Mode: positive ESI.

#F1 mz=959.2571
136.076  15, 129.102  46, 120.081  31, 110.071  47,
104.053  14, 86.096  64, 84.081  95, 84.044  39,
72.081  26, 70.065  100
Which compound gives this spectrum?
Low-mass fragments fit 136.076 C8H10NO+, 129.102 C6H13N2O+, 120.081 C8H10N+, 110.071 C5H8N3+, 86.096 C5H12N+, 84.081 C5H10N+, 84.044 C4H6NO+, 72.081 C4H10N+, 70.065 C4H8N+. Possible markers: 136.076 (tyrosine immonium), 120.081 (phenylalanine immonium), 110.071 (histidine immonium). Formula: undetermined. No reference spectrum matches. Eluted at 367 s.

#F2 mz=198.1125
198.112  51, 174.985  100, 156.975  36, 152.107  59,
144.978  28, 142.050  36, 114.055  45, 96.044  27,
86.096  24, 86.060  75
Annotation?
The ion is C10H16NO3+. Eluted at 114 s.
Peak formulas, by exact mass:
  86.060 = C4H8NO+
  86.096 = C5H12N+
  96.044 = C5H6NO+
  114.055 = C5H8NO2+ loss of C5H8O
  142.050 = C6H8NO3+ loss of C4H8
  152.107 = C9H14NO+ loss of CH2O2
  198.112 = precursor

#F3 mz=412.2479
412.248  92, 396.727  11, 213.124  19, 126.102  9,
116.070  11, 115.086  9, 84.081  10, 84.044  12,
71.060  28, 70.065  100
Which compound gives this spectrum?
Low-mass fragments fit 126.102 C6H12N3+, 116.070 C5H10NO2+, 115.086 C5H11N2O+, 84.081 C5H10N+, 84.044 C4H6NO+, 71.060 C3H7N2+, 70.065 C4H8N+. Possible markers: 70.065 (proline immonium). Formula: undetermined. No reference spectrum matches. Eluted at 109 s.

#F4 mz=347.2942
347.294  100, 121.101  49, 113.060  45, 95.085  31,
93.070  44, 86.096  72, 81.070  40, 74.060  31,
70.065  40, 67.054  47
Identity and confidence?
Low-mass fragments fit 121.101 C9H13+, 113.060 C6H9O2+, 95.085 C7H11+, 93.070 C7H9+, 86.096 C5H12N+, 81.070 C6H9+, 74.060 C3H8NO+, 70.065 C4H8N+, 67.054 C5H7+. Possible markers: 86.096 (leucine or isoleucine immonium), 70.065 (proline immonium). Formula: undetermined. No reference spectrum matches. Eluted at 77 s.

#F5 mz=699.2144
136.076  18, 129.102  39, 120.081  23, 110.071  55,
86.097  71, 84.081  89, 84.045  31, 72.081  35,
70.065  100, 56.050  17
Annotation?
Low-mass fragments fit 136.076 C8H10NO+, 129.102 C6H13N2O+, 120.081 C8H10N+, 110.071 C5H8N3+, 86.097 C5H12N+, 84.081 C5H10N+, 84.045 C4H6NO+, 72.081 C4H10N+, 70.065 C4H8N+, 56.050 C3H6N+. Possible markers: 136.076 (tyrosine immonium), 120.081 (phenylalanine immonium), 110.071 (histidine immonium). Ranked ion formulas (unconfirmed): C32H35N4O14+ (100% of fragment height). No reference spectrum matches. Eluted at 362 s.

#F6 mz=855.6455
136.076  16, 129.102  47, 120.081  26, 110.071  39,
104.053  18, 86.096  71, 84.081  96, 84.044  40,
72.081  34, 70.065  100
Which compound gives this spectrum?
Low-mass fragments fit 136.076 C8H10NO+, 129.102 C6H13N2O+, 120.081 C8H10N+, 110.071 C5H8N3+, 86.096 C5H12N+, 84.081 C5H10N+, 84.044 C4H6NO+, 72.081 C4H10N+, 70.065 C4H8N+. Possible markers: 136.076 (tyrosine immonium), 120.081 (phenylalanine immonium), 110.071 (histidine immonium). Formula: undetermined. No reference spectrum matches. Eluted at 369 s.

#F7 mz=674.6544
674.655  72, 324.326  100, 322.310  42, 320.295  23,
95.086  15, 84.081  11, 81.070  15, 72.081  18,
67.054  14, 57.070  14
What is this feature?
Low-mass fragments fit 95.086 C7H11+, 84.081 C5H10N+, 81.070 C6H9+, 72.081 C4H10N+, 67.054 C5H7+, 57.070 C4H9+. Formula: undetermined. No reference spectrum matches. Eluted at 237 s.

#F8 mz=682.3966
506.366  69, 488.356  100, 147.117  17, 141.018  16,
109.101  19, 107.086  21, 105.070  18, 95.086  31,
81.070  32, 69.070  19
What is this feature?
Neutral losses: C6H8O6 to 506.366. Low-mass fragments fit 147.117 C11H15+, 141.018 C6H5O4+, 109.101 C8H13+, 107.086 C8H11+, 105.070 C8H9+, 95.086 C7H11+, 81.070 C6H9+, 69.070 C5H9+. Formula: undetermined. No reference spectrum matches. Eluted at 168 s.

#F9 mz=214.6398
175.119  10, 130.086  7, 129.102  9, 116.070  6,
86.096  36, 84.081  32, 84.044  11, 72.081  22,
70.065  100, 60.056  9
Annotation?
Formula: undetermined. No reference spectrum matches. Eluted at 36 s.

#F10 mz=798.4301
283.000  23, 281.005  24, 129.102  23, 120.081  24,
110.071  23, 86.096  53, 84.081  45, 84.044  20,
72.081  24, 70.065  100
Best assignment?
Low-mass fragments fit 129.102 C6H13N2O+, 120.081 C8H10N+, 110.071 C5H8N3+, 86.096 C5H12N+, 84.081 C5H10N+, 84.044 C4H6NO+, 72.081 C4H10N+, 70.065 C4H8N+. Possible markers: 120.081 (phenylalanine immonium), 110.071 (histidine immonium), 86.096 (leucine or isoleucine immonium). Formula: undetermined. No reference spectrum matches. Eluted at 154 s.

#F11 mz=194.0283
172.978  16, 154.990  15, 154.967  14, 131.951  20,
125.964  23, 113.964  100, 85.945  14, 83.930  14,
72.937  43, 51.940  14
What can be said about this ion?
Reads as inorganic or metal-containing ion. Eluted at 355 s.

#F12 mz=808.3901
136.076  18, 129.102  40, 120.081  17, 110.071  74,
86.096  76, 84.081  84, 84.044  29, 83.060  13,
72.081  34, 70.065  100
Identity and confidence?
Low-mass fragments fit 136.076 C8H10NO+, 129.102 C6H13N2O+, 120.081 C8H10N+, 110.071 C5H8N3+, 86.096 C5H12N+, 84.081 C5H10N+, 84.044 C4H6NO+, 83.060 C4H7N2+, 72.081 C4H10N+, 70.065 C4H8N+. Possible markers: 136.076 (tyrosine immonium), 120.081 (phenylalanine immonium), 110.071 (histidine immonium). Formula: undetermined. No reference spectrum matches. Eluted at 370 s.

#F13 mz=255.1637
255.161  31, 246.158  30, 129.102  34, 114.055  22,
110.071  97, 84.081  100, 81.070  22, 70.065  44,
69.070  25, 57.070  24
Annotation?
Low-mass fragments fit 110.071 C5H8N3+, 84.081 C5H10N+, 81.070 C6H9+, 70.065 C4H8N+, 69.070 C5H9+, 57.070 C4H9+. Possible markers: 110.071 (histidine immonium), 84.081 (lysine or pipecolate immonium), 70.065 (proline immonium). Ranked ion formulas (unconfirmed): C12H23N4S+ (80% of fragment height). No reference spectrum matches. Eluted at 148 s.

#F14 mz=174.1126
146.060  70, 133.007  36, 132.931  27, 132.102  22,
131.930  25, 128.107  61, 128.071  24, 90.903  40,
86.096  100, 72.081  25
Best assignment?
Likely formula C8H15NO3 ([M+H]+, ion C8H16NO3+). Eluted at 397 s.

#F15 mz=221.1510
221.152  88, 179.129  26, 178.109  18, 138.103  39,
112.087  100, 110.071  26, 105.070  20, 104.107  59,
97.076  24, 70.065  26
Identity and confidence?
Tentative composition C10H17N6+. Eluted at 246 s.
Peak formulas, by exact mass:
  70.065 = C4H8N+
  97.076 = C5H9N2+
  110.071 = C5H8N3+
  112.087 = C5H10N3+
  138.103 = C7H12N3+ loss of C3H5N3
  178.109 = C8H12N5+ loss of C2H5N
  179.129 = C9H15N4+ loss of CH2N2
  221.152 = precursor

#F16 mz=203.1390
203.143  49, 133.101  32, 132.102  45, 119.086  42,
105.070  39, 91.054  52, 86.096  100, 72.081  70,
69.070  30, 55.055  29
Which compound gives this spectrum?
Tentative composition C9H19N2O3+. Eluted at 430 s.
Peak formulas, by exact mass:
  55.055 = C4H7+
  69.070 = C5H9+
  72.081 = C4H10N+
  86.096 = C5H12N+
  91.054 = C7H7+
  105.070 = C8H9+ loss of CH10N2O3
  132.102 = C6H14NO2+ loss of C3H5NO

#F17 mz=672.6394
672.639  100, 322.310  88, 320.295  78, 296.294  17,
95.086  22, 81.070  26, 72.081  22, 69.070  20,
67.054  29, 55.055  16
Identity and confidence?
Tentative composition C43H82N3O2+. Eluted at 222 s.
Peak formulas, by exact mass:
  55.055 = C4H7+
  67.054 = C5H7+
  69.070 = C5H9+
  72.081 = C4H10N+
  81.070 = C6H9+
  95.086 = C7H11+
  296.294 = C19H38NO+
  320.295 = C21H38NO+
  322.310 = C21H40NO+
  672.639 = precursor
Structure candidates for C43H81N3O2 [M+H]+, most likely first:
  CCCCCC=CCC=CCCCCCCCC(=O)NCCCCNCCCNC(=O)CCCCCCCC=CCCCCCCCC (in silico): 19%
  something else: 81%

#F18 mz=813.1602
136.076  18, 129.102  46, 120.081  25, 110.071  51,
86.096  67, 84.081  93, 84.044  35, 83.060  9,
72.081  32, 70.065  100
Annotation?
Low-mass fragments fit 136.076 C8H10NO+, 129.102 C6H13N2O+, 120.081 C8H10N+, 110.071 C5H8N3+, 86.096 C5H12N+, 84.081 C5H10N+, 84.044 C4H6NO+, 83.060 C4H7N2+, 72.081 C4H10N+, 70.065 C4H8N+. Possible markers: 136.076 (tyrosine immonium), 120.081 (phenylalanine immonium), 110.071 (histidine immonium). Formula: undetermined. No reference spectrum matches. Eluted at 368 s.

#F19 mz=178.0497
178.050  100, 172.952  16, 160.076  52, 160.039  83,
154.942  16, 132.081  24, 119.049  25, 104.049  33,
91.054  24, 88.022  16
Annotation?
The ion is C9H8NO3+. Eluted at 101 s.

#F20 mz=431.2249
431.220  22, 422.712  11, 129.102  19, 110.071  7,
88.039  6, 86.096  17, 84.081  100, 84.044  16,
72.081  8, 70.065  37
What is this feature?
Low-mass fragments fit 129.102 C6H13N2O+, 110.071 C5H8N3+, 88.039 C3H6NO2+, 86.096 C5H12N+, 84.081 C5H10N+, 84.044 C4H6NO+, 72.081 C4H10N+, 70.065 C4H8N+. Possible markers: 86.096 (leucine or isoleucine immonium), 84.081 (lysine or pipecolate immonium), 84.044 (glutamate or glutamine fragment). Ranked ion formulas (unconfirmed): C17H31N6O7+ (92% of fragment height). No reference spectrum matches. Eluted at 35 s.

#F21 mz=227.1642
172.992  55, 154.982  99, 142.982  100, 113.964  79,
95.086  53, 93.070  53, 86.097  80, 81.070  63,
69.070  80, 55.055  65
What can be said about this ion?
Low-mass fragments fit 95.086 C7H11+, 93.070 C7H9+, 81.070 C6H9+, 69.070 C5H9+, 55.055 C4H7+. Formula: undetermined. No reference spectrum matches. Eluted at 410 s.

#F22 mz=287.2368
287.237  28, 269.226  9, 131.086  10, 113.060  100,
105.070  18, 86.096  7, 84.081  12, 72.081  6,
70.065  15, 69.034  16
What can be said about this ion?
Low-mass fragments fit 131.086 C10H11+, 105.070 C8H9+, 86.096 C5H12N+, 84.081 C5H10N+, 72.081 C4H10N+, 70.065 C4H8N+, 69.034 C4H5O+. Possible markers: 70.065 (proline immonium). Formula: undetermined. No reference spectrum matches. Eluted at 78 s.

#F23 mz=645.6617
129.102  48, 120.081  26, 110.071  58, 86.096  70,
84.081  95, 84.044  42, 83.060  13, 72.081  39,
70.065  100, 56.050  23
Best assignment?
Low-mass fragments fit 129.102 C6H13N2O+, 120.081 C8H10N+, 110.071 C5H8N3+, 86.096 C5H12N+, 84.081 C5H10N+, 84.044 C4H6NO+, 83.060 C4H7N2+, 72.081 C4H10N+, 70.065 C4H8N+, 56.050 C3H6N+. Possible markers: 120.081 (phenylalanine immonium), 110.071 (histidine immonium), 86.096 (leucine or isoleucine immonium). Formula: undetermined. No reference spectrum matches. Eluted at 369 s.

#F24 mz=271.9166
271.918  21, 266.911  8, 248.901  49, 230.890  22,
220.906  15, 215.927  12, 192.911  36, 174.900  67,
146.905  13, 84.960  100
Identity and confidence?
Reads as inorganic or metal-containing ion. Eluted at 358 s.

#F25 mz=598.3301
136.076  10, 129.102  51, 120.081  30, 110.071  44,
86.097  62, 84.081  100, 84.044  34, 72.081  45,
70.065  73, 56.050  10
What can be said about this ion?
Low-mass fragments fit 136.076 C8H10NO+, 129.102 C6H13N2O+, 120.081 C8H10N+, 110.071 C5H8N3+, 86.097 C5H12N+, 84.081 C5H10N+, 84.044 C4H6NO+, 72.081 C4H10N+, 70.065 C4H8N+, 56.050 C3H6N+. Possible markers: 120.081 (phenylalanine immonium), 110.071 (histidine immonium), 86.097 (leucine or isoleucine immonium). Ranked ion formulas (unconfirmed): C33H48N3O5S+ (95% of fragment height). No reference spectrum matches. Eluted at 365 s.

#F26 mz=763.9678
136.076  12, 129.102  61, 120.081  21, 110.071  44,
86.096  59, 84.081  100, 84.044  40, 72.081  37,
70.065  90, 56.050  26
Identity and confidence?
Low-mass fragments fit 136.076 C8H10NO+, 129.102 C6H13N2O+, 120.081 C8H10N+, 110.071 C5H8N3+, 86.096 C5H12N+, 84.081 C5H10N+, 84.044 C4H6NO+, 72.081 C4H10N+, 70.065 C4H8N+, 56.050 C3H6N+. Possible markers: 120.081 (phenylalanine immonium), 110.071 (histidine immonium), 86.096 (leucine or isoleucine immonium). Formula: undetermined. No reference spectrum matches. Eluted at 379 s.

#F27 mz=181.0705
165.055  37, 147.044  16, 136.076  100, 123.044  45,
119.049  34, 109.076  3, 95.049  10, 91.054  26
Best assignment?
Formula: undetermined. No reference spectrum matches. Eluted at 102 s.

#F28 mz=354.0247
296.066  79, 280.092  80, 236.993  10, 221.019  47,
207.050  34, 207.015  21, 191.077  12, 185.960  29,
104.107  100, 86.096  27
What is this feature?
Low-mass fragments fit 104.107 C5H14NO+, 86.096 C5H12N+. Possible markers: 104.107 (choline), 86.096 (leucine or isoleucine immonium). Formula: undetermined. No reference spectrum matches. Eluted at 20 s.

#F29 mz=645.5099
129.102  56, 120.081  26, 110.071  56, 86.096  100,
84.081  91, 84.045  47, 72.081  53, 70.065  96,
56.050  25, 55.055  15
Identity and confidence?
Low-mass fragments fit 129.102 C6H13N2O+, 120.081 C8H10N+, 110.071 C5H8N3+, 86.096 C5H12N+, 84.081 C5H10N+, 84.045 C4H6NO+, 72.081 C4H10N+, 70.065 C4H8N+, 56.050 C3H6N+, 55.055 C4H7+. Possible markers: 120.081 (phenylalanine immonium), 110.071 (histidine immonium), 86.096 (leucine or isoleucine immonium). Formula: undetermined. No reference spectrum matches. Eluted at 363 s.

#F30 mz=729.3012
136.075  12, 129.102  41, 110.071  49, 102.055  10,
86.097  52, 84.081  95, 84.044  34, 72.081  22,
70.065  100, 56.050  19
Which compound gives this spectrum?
Low-mass fragments fit 136.075 C8H10NO+, 129.102 C6H13N2O+, 110.071 C5H8N3+, 102.055 C4H8NO2+, 86.097 C5H12N+, 84.081 C5H10N+, 84.044 C4H6NO+, 72.081 C4H10N+, 70.065 C4H8N+, 56.050 C3H6N+. Possible markers: 110.071 (histidine immonium), 86.097 (leucine or isoleucine immonium), 84.081 (lysine or pipecolate immonium). Formula: undetermined. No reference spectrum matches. Eluted at 379 s.

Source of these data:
Organism or sample type: Mus musculus
Mass spectrometer: Q Exactive
Setting: jejunum
Distance from anus: 25 cm
Treatment: Trypanosoma cruzi infection
Method: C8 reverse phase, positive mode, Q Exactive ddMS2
Material: small intestine tissue
Time: 89 days post infection
Health: Chagas disease
Dataset: Mice GIMap Small-Intestine Positive
